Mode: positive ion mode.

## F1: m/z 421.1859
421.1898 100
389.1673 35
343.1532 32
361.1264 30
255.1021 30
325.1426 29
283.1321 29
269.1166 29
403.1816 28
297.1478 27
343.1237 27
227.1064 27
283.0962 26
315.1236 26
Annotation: Ion formula probably C22H29O8+. RT = 6.5 min

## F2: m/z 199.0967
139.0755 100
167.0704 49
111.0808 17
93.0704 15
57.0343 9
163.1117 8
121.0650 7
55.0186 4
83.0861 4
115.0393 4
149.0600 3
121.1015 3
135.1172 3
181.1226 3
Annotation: Likely formula C10H14O4 ([M+H]+, ion C10H15O4+). Estimated probability 0.89. RT = 6.2 min.
Peak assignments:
167.0704 C9H11O3+ (CH4O lost)
139.0755 C8H11O2+ (C2H4O2 lost)
121.0650 C8H9O+ (C2H6O3 lost)
111.0808 C7H11O+ (C3H4O3 lost)
93.0704 C7H9+ (C3H6O4 lost)
57.0343 C3H5O+ (C7H10O3 lost)
55.0186 C3H3O+ (C7H12O3 lost)

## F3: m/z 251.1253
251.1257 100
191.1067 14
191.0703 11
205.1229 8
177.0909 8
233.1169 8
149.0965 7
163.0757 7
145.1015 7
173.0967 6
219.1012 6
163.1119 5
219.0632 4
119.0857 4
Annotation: Likely formula C12H20O4 ([M+Na]+, ion C12H20NaO4+). A better scan would help confirm this. Estimated probability 0.84. RT = 6.5 min.
Peak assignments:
251.1257 precursor
191.1067 C12H15O2+ (H5NaO2 lost)
177.0909 C11H13O2+ (CH7NaO2 lost)
173.0967 C12H13O+ (H7NaO3 lost)
163.1119 C11H15O+ (CH5NaO3 lost)
163.0757 C10H11O2+ (C2H9NaO2 lost)
149.0965 C10H13O+ (C2H7NaO3 lost)
145.1015 C11H13+ (CH7NaO4 lost)
119.0857 C9H11+ (C3H9NaO4 lost)

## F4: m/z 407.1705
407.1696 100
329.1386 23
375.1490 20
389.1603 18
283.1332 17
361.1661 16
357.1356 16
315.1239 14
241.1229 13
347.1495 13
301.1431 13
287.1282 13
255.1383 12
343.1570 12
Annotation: Likely formula C21H26O8 ([M+H]+, ion C21H27O8+). Estimated probability 0.81. RT = 6.2 min.
Peak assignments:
407.1696 precursor
389.1603 C21H25O7+ (H2O lost)
361.1661 C20H25O6+ (CH2O2 lost)
347.1495 C19H23O6+ (C2H4O2 lost)
329.1386 C19H21O5+ (C2H6O3 lost)
315.1239 C18H19O5+ (C3H8O3 lost)
287.1282 C17H19O4+ (C4H8O4 lost)
283.1332 C18H19O3+ (C3H8O5 lost)
255.1383 C17H19O2+ (C4H8O6 lost)
241.1229 C16H17O2+ (C5H10O6 lost)

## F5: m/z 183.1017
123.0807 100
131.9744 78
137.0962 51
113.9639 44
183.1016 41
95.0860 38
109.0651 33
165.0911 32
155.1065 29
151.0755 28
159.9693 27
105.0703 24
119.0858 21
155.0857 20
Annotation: Likely formula C10H14O3 ([M+H]+, ion C10H15O3+). Estimated probability 0.77. RT = 6.5 min.
Peak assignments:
183.1016 precursor
165.0911 C10H13O2+ (H2O lost)
155.1065 C9H15O2+ (CO lost)
151.0755 C9H11O2+ (CH4O lost)
137.0962 C9H13O+ (CH2O2 lost)
123.0807 C8H11O+ (C2H4O2 lost)
119.0858 C9H11+ (CH2O2 + H2O lost)
109.0651 C7H9O+ (C3H6O2 lost)
105.0703 C8H9+ (C2H6O3 lost)
95.0860 C7H11+ (C3H4O3 lost)

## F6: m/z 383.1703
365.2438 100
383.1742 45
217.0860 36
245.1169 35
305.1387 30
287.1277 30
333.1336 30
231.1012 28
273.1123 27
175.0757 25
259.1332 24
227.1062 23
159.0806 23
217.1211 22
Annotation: Likely formula C19H26O8 ([M+H]+, ion C19H27O8+). Estimated probability 0.89. RT = 6.4 min.
Peak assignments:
383.1742 precursor
333.1336 C18H21O6+ (CH6O2 lost)
305.1387 C17H21O5+ (C2H6O3 lost)
287.1277 C17H19O4+ (C2H8O4 lost)
273.1123 C16H17O4+ (C3H10O4 lost)
259.1332 C16H19O3+ (C3H8O5 lost)
217.0860 C13H13O3+ (C6H14O5 lost)
175.0757 C11H11O2+
159.0806 C11H11O+

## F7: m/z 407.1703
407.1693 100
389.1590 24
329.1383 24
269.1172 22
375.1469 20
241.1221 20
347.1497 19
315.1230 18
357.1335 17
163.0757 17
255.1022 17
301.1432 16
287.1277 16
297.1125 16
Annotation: Ion formula C21H27O8+; adduct and structure open. Estimated probability 1.00. RT = 6.4 min.
Peak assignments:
407.1693 precursor
357.1335 C20H21O6+ (CH6O2 lost)
347.1497 C19H23O6+ (C2H4O2 lost)
315.1230 C18H19O5+ (C3H8O3 lost)
297.1125 C18H17O4+ (C3H10O4 lost)
269.1172 C17H17O3+ (C4H10O5 lost)
255.1022 C16H15O3+ (C5H12O5 lost)
241.1221 C16H17O2+ (C5H10O6 lost)
163.0757 C10H11O2+

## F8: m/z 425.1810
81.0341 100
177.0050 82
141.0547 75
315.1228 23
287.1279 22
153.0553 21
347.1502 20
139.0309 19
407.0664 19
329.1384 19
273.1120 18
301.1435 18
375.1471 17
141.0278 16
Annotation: Likely formula C21H28O9 ([M+H]+, ion C21H29O9+). Estimated probability 0.84. RT = 6.3 min.
Peak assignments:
347.1502 C19H23O6+ (C2H6O3 lost)
315.1228 C18H19O5+ (C3H10O4 lost)
301.1435 C18H21O4+ (C3H8O5 lost)
287.1279 C17H19O4+ (C4H10O5 lost)
273.1120 C16H17O4+ (C5H12O5 lost)
153.0553 C8H9O3+
141.0547 C7H9O3+
81.0341 C5H5O+

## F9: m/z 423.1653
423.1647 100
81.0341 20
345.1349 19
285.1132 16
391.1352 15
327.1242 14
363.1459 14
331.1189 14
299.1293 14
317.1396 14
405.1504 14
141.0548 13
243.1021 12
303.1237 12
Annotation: Likely formula C21H26O9 ([M+H]+, ion C21H27O9+). Estimated probability 0.89. RT = 6.5 min.
Peak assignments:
423.1647 precursor
363.1459 C19H23O7+ (C2H4O2 lost)
345.1349 C19H21O6+ (C2H6O3 lost)
331.1189 C18H19O6+ (C3H8O3 lost)
327.1242 C19H19O5+ (C2H8O4 lost)
317.1396 C18H21O5+ (C3H6O4 lost)
303.1237 C17H19O5+ (C4H8O4 lost)
299.1293 C18H19O4+ (C3H8O5 lost)
285.1132 C17H17O4+ (C4H10O5 lost)
243.1021 C15H15O3+ (C6H12O6 lost)
141.0548 C7H9O3+
81.0341 C5H5O+

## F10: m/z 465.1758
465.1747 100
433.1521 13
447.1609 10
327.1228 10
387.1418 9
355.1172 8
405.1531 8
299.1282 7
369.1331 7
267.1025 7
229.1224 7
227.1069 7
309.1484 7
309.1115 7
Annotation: Likely formula C23H28O10 ([M+H]+, ion C23H29O10+). Estimated probability 0.84. RT = 6.3 min.
Peak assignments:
465.1747 precursor
327.1228 C19H19O5+ (C4H10O5 lost)
299.1282 C18H19O4+ (C5H10O6 lost)
267.1025 C17H15O3+ (C6H14O7 lost)
229.1224 C15H17O2+
227.1069 C15H15O2+
Structure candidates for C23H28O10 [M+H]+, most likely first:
COC(=O)C12OCC34C(CC5C(C)=CC(=O)CC5(C)C3C(O)C1O)OC(=O)C(OC(C)=O)C24 (in silico), p=0.04
COC(=O)C12CC(O)C3C4(C)C(O)C(=O)C=C(C)C4CC4OC(=O)C(OC(C)=O)C1C43CO2 (in silico), p=0.03
C=C(C)C1CC(=O)C(C(=O)OC)C2OC(C)(CC2=O)CC2OC(=O)C3(OC23)C(OC(C)=O)C1, p=0.03
not listed, p=0.90

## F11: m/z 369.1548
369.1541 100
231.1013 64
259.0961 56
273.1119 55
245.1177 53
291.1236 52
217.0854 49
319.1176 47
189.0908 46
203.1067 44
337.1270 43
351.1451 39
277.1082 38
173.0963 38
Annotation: Likely formula C18H24O8 ([M+H]+, ion C18H25O8+). Estimated probability 0.93. RT = 6.2 min.
Peak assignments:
369.1541 precursor
351.1451 C18H23O7+ (H2O lost)
291.1236 C16H19O5+ (C2H6O3 lost)
277.1082 C15H17O5+ (C3H8O3 lost)
245.1177 C15H17O3+ (C3H8O5 lost)
203.1067 C13H15O2+ (C5H10O6 lost)
189.0908 C12H13O2+ (C6H12O6 lost)
173.0963 C12H13O+ (C6H12O7 lost)

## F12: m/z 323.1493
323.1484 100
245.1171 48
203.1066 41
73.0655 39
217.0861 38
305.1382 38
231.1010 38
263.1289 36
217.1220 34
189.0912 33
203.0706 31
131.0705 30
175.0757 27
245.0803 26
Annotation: Likely formula C17H22O6 ([M+H]+, ion C17H23O6+). Estimated probability 0.86. RT = 6.1 min.
Peak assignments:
323.1484 precursor
263.1289 C15H19O4+ (C2H4O2 lost)
245.1171 C15H17O3+ (C2H6O3 lost)
217.0861 C13H13O3+ (C4H10O3 lost)
203.1066 C13H15O2+ (C4H8O4 lost)
203.0706 C12H11O3+ (C5H12O3 lost)
189.0912 C12H13O2+ (C5H10O4 lost)
175.0757 C11H11O2+ (C6H12O4 lost)
131.0705 C6H11O3+ (C11H12O3 lost)
73.0655 C4H9O+

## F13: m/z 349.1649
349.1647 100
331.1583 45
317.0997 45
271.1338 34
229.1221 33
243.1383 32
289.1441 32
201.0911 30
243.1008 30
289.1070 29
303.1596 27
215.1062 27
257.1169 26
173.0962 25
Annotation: Likely formula C19H24O6 ([M+H]+, ion C19H25O6+). Estimated probability 0.72. RT = 6.3 min.
Peak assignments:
349.1647 precursor
303.1596 C18H23O4+ (CH2O2 lost)
289.1441 C17H21O4+ (C2H4O2 lost)
289.1070 C16H17O5+ (C3H8O lost)
271.1338 C17H19O3+ (C2H6O3 lost)
243.1383 C16H19O2+ (C3H6O4 lost)
229.1221 C15H17O2+ (C4H8O4 lost)
201.0911 C13H13O2+ (C6H12O4 lost)
173.0962 C12H13O+ (C7H12O5 lost)
Structure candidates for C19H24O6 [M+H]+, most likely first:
Wortmannine A, COCC1OC(=O)CC2C(=O)C3=C(C(O)CC4(C)C(=O)CCC34)C12C, p=0.06
CC(C)C1OC(=O)C=C2C3(C)CCC(O)C4(C)C(=O)OC(C34)C3OC213, p=0.04
not listed, p=0.90

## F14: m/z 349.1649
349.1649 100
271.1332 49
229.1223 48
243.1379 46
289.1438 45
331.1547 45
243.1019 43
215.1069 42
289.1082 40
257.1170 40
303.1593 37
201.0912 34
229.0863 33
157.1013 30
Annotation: Likely formula C19H24O6 ([M+H]+, ion C19H25O6+). Estimated probability 0.84. RT = 6.6 min.
Peak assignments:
349.1649 precursor
331.1547 C19H23O5+ (H2O lost)
303.1593 C18H23O4+ (CH2O2 lost)
289.1438 C17H21O4+ (C2H4O2 lost)
289.1082 C16H17O5+ (C3H8O lost)
271.1332 C17H19O3+ (C2H6O3 lost)
243.1379 C16H19O2+ (C3H6O4 lost)
243.1019 C15H15O3+ (C4H10O3 lost)
229.1223 C15H17O2+ (C4H8O4 lost)
229.0863 C14H13O3+ (C5H12O3 lost)
215.1069 C14H15O2+ (C5H10O4 lost)
201.0912 C13H13O2+ (C6H12O4 lost)
157.1013 C12H13+ (C7H12O6 lost)

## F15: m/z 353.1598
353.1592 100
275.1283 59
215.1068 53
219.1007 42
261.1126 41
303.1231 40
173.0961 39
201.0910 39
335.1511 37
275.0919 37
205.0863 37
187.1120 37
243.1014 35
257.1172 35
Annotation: Likely formula C18H24O7 ([M+H]+, ion C18H25O7+). Estimated probability 0.87. RT = 6.3 min.
Peak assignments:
353.1592 precursor
303.1231 C17H19O5+ (CH6O2 lost)
275.1283 C16H19O4+ (C2H6O3 lost)
275.0919 C15H15O5+ (C3H10O2 lost)
261.1126 C15H17O4+ (C3H8O3 lost)
257.1172 C16H17O3+ (C2H8O4 lost)
215.1068 C14H15O2+ (C4H10O5 lost)
205.0863 C12H13O3+ (C6H12O4 lost)
201.0910 C13H13O2+ (C5H12O5 lost)
187.1120 C13H15O+ (C5H10O6 lost)
173.0961 C12H13O+ (C6H12O6 lost)

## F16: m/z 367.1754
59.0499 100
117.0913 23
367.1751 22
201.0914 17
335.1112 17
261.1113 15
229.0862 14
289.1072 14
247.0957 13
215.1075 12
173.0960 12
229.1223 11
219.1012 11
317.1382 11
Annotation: Likely formula C19H26O7 ([M+H]+, ion C19H27O7+). Estimated probability 0.90. RT = 6.3 min.
Peak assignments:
367.1751 precursor
289.1072 C16H17O5+ (C3H10O2 lost)
229.1223 C15H17O2+ (C4H10O5 lost)
215.1075 C14H15O2+ (C5H12O5 lost)
201.0914 C13H13O2+ (C6H14O5 lost)
173.0960 C12H13O+ (C7H14O6 lost)
117.0913 C6H13O2+
59.0499 C3H7O+

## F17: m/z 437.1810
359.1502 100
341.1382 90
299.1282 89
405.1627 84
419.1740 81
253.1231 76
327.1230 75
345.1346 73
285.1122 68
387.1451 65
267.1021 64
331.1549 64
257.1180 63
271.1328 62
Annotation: Likely formula C22H28O9 ([M+H]+, ion C22H29O9+). Estimated probability 0.86. RT = 6.4 min.
Peak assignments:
387.1451 C21H23O7+ (CH6O2 lost)
359.1502 C20H23O6+ (C2H6O3 lost)
345.1346 C19H21O6+ (C3H8O3 lost)
331.1549 C19H23O5+ (C3H6O4 lost)
327.1230 C19H19O5+ (C3H10O4 lost)
299.1282 C18H19O4+ (C4H10O5 lost)
285.1122 C17H17O4+ (C5H12O5 lost)
271.1328 C17H19O3+ (C5H10O6 lost)
257.1180 C16H17O3+ (C6H12O6 lost)
253.1231 C17H17O2+ (C5H12O7 lost)

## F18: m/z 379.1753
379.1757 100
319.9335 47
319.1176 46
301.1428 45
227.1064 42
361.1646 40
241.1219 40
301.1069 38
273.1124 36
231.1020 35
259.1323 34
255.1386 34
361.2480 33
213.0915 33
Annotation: Likely formula C20H26O7 ([M+H]+, ion C20H27O7+). RT = 6.4 min

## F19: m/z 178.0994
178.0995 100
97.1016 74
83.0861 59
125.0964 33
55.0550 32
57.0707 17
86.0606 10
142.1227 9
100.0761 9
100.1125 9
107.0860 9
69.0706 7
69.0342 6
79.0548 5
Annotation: Likely formula C8H16ClNO ([M+H]+, ion C8H17ClNO+). Estimated probability 0.89. RT = 6.6 min.
Peak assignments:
178.0995 precursor
142.1227 C8H16NO+ (HCl lost)
100.1125 C6H14N+ (C2H3ClO lost)
100.0761 C5H10NO+ (C3H7Cl lost)
97.1016 C7H13+ (CH4ClNO lost)
86.0606 C4H8NO+ (C4H9Cl lost)
83.0861 C6H11+ (C2H6ClNO lost)
79.0548 C6H7+ (C2H10ClNO lost)
69.0706 C5H9+ (C3H8ClNO lost)
69.0342 C4H5O+ (C4H12ClN lost)
57.0707 C4H9+ (C4H8ClNO lost)
55.0550 C4H7+ (C4H10ClNO lost)
Structure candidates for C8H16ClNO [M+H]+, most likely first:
8-chlorooctanamide, NC(=O)CCCCCCCCl, p=0.34
3-chlorooctanamide, CCCCCC(Cl)CC(N)=O, p=0.06
not listed, p=0.60

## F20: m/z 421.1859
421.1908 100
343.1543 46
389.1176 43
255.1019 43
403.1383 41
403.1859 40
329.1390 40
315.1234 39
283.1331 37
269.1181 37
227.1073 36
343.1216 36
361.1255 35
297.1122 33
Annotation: Likely formula C22H28O8 ([M+H]+, ion C22H29O8+). Estimated probability 0.84. RT = 6.3 min.
Peak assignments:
421.1908 precursor
343.1543 C20H23O5+ (C2H6O3 lost)
329.1390 C19H21O5+ (C3H8O3 lost)
315.1234 C18H19O5+ (C4H10O3 lost)
283.1331 C18H19O3+ (C4H10O5 lost)
269.1181 C17H17O3+ (C5H12O5 lost)
255.1019 C16H15O3+ (C6H14O5 lost)
227.1073 C15H15O2+ (C7H14O6 lost)

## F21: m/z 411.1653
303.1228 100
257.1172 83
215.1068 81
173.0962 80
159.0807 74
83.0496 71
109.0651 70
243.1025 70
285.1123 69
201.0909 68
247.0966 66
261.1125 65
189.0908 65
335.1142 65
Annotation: Likely formula C20H26O9 ([M+H]+, ion C20H27O9+). Estimated probability 0.71. RT = 6.5 min.
Peak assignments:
335.1142 C17H19O7+ (C3H8O2 lost)
303.1228 C17H19O5+ (C3H8O4 lost)
285.1123 C17H17O4+ (C3H10O5 lost)
261.1125 C15H17O4+ (C5H10O5 lost)
257.1172 C16H17O3+ (C4H10O6 lost)
247.0966 C14H15O4+ (C6H12O5 lost)
243.1025 C15H15O3+ (C5H12O6 lost)
215.1068 C14H15O2+ (C6H12O7 lost)
201.0909 C13H13O2+
189.0908 C12H13O2+
173.0962 C12H13O+
159.0807 C11H11O+
109.0651 C7H9O+
83.0496 C5H7O+

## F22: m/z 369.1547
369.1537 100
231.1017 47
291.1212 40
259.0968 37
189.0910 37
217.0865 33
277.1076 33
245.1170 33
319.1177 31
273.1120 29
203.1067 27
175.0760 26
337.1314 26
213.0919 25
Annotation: Likely formula C18H24O8 ([M+H]+, ion C18H25O8+). Estimated probability 0.86. RT = 6.3 min.
Peak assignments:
369.1537 precursor
319.1177 C17H19O6+ (CH6O2 lost)
277.1076 C15H17O5+ (C3H8O3 lost)
259.0968 C15H15O4+ (C3H10O4 lost)
231.1017 C14H15O3+ (C4H10O5 lost)
217.0865 C13H13O3+ (C5H12O5 lost)
203.1067 C13H15O2+ (C5H10O6 lost)
189.0910 C12H13O2+ (C6H12O6 lost)
175.0760 C11H11O2+ (C7H14O6 lost)

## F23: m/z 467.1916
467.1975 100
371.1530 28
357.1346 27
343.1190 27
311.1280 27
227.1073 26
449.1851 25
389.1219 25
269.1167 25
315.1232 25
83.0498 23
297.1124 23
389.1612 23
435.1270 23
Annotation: Ion formula probably C23H31O10+. Estimated probability 0.63. RT = 6.1 min.
Peak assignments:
467.1975 precursor
389.1612 C21H25O7+ (C2H6O3 lost)
357.1346 C20H21O6+ (C3H10O4 lost)
315.1232 C18H19O5+ (C5H12O5 lost)
227.1073 C15H15O2+
83.0498 C5H7O+

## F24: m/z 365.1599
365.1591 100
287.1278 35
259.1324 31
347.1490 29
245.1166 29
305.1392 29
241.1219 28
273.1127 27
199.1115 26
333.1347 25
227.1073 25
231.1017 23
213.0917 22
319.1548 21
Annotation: Likely formula C19H24O7 ([M+H]+, ion C19H25O7+). Estimated probability 0.86. RT = 6.4 min.
Peak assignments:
365.1591 precursor
333.1347 C18H21O6+ (CH4O lost)
319.1548 C18H23O5+ (CH2O2 lost)
305.1392 C17H21O5+ (C2H4O2 lost)
287.1278 C17H19O4+ (C2H6O3 lost)
273.1127 C16H17O4+ (C3H8O3 lost)
231.1017 C14H15O3+ (C5H10O4 lost)
227.1073 C15H15O2+ (C4H10O5 lost)
213.0917 C14H13O2+ (C5H12O5 lost)
199.1115 C14H15O+ (C5H10O6 lost)

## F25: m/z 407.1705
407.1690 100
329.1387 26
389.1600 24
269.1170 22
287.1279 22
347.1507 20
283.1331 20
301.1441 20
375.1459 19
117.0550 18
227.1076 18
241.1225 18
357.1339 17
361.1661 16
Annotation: Tentatively Ailantinol A, COC(=O)C(C)C1CC(=O)OC2CC3C(C)=CC(=O)C(O)C3(C)C3C(=O)OCC213 or a related isomer (C21H26O8, [M+H]+). Estimated probability 0.50. RT = 6.3 min.
Peak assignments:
407.1690 precursor
389.1600 C21H25O7+ (H2O lost)
375.1459 C20H23O7+ (CH4O lost)
361.1661 C20H25O6+ (CH2O2 lost)
357.1339 C20H21O6+ (CH6O2 lost)
347.1507 C19H23O6+ (C2H4O2 lost)
329.1387 C19H21O5+ (C2H6O3 lost)
301.1441 C18H21O4+ (C3H6O4 lost)
287.1279 C17H19O4+ (C4H8O4 lost)
283.1331 C18H19O3+ (C3H8O5 lost)
241.1225 C16H17O2+ (C5H10O6 lost)
227.1076 C15H15O2+ (C6H12O6 lost)
117.0550 C5H9O3+
Structure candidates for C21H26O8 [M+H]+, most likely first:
Ailantinol A, COC(=O)C(C)C1CC(=O)OC2CC3C(C)=CC(=O)C(O)C3(C)C3C(=O)OCC213, p=0.13
not listed, p=0.87

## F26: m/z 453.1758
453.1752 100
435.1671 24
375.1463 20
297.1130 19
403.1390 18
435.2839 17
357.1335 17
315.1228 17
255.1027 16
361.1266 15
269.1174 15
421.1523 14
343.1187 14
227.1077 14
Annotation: Ion formula probably C22H29O10+. Estimated probability 0.84. RT = 6.2 min.
Peak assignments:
453.1752 precursor
435.1671 C22H27O9+ (H2O lost)
403.1390 C21H23O8+ (CH6O2 lost)
357.1335 C20H21O6+ (C2H8O4 lost)
343.1187 C19H19O6+ (C3H10O4 lost)
315.1228 C18H19O5+ (C4H10O5 lost)
269.1174 C17H17O3+ (C5H12O7 lost)
255.1027 C16H15O3+ (C6H14O7 lost)
227.1077 C15H15O2+

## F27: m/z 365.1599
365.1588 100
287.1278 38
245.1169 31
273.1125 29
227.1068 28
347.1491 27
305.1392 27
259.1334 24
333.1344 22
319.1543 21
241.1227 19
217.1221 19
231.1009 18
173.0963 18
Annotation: Likely formula C19H24O7 ([M+H]+, ion C19H25O7+). Estimated probability 0.86. RT = 6.5 min.
Peak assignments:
365.1588 precursor
347.1491 C19H23O6+ (H2O lost)
333.1344 C18H21O6+ (CH4O lost)
319.1543 C18H23O5+ (CH2O2 lost)
305.1392 C17H21O5+ (C2H4O2 lost)
287.1278 C17H19O4+ (C2H6O3 lost)
273.1125 C16H17O4+ (C3H8O3 lost)
259.1334 C16H19O3+ (C3H6O4 lost)
241.1227 C16H17O2+ (C3H8O5 lost)
227.1068 C15H15O2+ (C4H10O5 lost)
217.1221 C14H17O2+ (C5H8O5 lost)
173.0963 C12H13O+ (C7H12O6 lost)

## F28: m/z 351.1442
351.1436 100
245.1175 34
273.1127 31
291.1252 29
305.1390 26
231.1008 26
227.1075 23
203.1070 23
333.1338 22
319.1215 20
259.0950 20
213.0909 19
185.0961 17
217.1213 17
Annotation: Likely formula C18H22O7 ([M+H]+, ion C18H23O7+). Estimated probability 0.88. RT = 6.1 min.
Peak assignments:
351.1436 precursor
333.1338 C18H21O6+ (H2O lost)
305.1390 C17H21O5+ (CH2O2 lost)
273.1127 C16H17O4+ (C2H6O3 lost)
245.1175 C15H17O3+ (C3H6O4 lost)
227.1075 C15H15O2+ (C3H8O5 lost)
213.0909 C14H13O2+ (C4H10O5 lost)
203.1070 C13H15O2+ (C5H8O5 lost)
185.0961 C13H13O+ (C5H10O6 lost)

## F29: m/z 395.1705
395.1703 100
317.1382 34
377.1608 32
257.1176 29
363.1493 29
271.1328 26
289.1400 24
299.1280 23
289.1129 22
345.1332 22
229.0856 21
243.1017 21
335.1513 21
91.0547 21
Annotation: Likely formula C20H26O8 ([M+H]+, ion C20H27O8+). Estimated probability 0.95. RT = 6.2 min.
Peak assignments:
395.1703 precursor
377.1608 C20H25O7+ (H2O lost)
299.1280 C18H19O4+ (C2H8O4 lost)
257.1176 C16H17O3+ (C4H10O5 lost)
243.1017 C15H15O3+ (C5H12O5 lost)
91.0547 C7H7+

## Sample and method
Source given for the study: dissolved organic matter
Instrument: Q Exactive Plus
Preparation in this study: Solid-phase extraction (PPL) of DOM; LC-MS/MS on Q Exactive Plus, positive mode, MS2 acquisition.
Material: dissolved organic matter, PPL extract
Project: NIOZ data for DOM interlaboratory study
Tags: NIOZ DOM interlaboratory study data
